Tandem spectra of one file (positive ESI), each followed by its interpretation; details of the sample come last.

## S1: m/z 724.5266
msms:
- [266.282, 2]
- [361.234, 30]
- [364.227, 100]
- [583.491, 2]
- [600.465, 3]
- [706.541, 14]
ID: The ion is C41H75NO7P+. Likely class: Glycerophospholipids. A better scan would help confirm this. (p = 0.98). Retention 54.3 min.

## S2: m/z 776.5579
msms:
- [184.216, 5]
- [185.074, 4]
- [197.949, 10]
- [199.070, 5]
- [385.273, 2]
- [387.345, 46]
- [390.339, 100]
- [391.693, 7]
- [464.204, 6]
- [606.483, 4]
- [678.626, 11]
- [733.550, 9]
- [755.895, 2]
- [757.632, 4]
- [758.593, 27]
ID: The ion is C45H79NO7P+. A better scan would help confirm this. (p = 0.93). Retention 54.3 min.
Annotated peaks: m/z 733.550 C44H78O6P+ (loss of HNCO)

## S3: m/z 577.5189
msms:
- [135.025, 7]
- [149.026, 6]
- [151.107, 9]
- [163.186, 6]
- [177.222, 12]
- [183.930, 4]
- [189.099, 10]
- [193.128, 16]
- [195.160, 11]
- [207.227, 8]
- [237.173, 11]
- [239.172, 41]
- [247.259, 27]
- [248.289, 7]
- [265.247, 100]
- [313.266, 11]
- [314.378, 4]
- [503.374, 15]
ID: The ion is C37H69O4+. A better scan would help confirm this. Retention 54.6 min.

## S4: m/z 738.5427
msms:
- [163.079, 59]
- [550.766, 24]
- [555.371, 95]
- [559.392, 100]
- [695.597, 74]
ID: The ion is C42H77NO7P+. A better scan would help confirm this. Retention 54.8 min.

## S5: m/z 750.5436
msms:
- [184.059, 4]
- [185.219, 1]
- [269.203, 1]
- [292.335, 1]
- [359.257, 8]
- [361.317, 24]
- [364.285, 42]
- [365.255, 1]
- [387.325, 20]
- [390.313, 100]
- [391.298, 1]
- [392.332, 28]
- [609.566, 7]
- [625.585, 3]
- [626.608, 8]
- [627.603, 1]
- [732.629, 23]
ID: The ion is C43H77NO7P+. Likely class: Glycerophospholipids. A better scan would help confirm this. (p = 0.96). Retention 54.9 min.
Annotated peaks: m/z 359.257 C23H35O3+; m/z 364.285 C22H38NO3+; m/z 387.325 C26H43O2+; m/z 390.313 C21H45NO3P+; m/z 392.332 C28H42N+

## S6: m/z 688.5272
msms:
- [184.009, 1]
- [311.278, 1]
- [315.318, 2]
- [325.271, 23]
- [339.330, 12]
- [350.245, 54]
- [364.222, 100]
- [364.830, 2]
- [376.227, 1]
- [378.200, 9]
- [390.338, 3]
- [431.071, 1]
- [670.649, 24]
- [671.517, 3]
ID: The ion is C38H75NO7P+. A better scan would help confirm this. Retention 54.9 min.

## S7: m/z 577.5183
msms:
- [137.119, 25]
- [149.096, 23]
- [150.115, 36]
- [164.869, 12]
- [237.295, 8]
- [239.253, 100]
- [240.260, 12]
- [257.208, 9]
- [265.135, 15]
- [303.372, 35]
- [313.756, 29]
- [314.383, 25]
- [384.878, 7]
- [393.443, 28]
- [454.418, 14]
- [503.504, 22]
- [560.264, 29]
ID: The ion is C37H69O4+. A better scan would help confirm this. Retention 55.6 min.

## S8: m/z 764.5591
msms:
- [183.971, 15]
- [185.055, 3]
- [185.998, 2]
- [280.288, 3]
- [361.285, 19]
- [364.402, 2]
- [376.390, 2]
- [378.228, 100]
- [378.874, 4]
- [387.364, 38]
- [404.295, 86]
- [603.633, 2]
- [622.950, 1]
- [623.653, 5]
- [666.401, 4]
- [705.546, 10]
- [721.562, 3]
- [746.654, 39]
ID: Tentative composition C44H79NO7P+. Retention 55.7 min.

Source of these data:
Organism or sample type: Homo sapiens
Acquired on: LTQ Orbitrap Velos
Strain: Calu-3
Extract: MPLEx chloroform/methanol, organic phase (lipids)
Time: 36 h
Material: cultured lung cells, lipid extract
Method: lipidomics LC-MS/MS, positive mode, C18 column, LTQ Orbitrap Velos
Treatment: mock infection
Dataset: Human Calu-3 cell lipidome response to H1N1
Tags: omics, lipidomics, H7N9
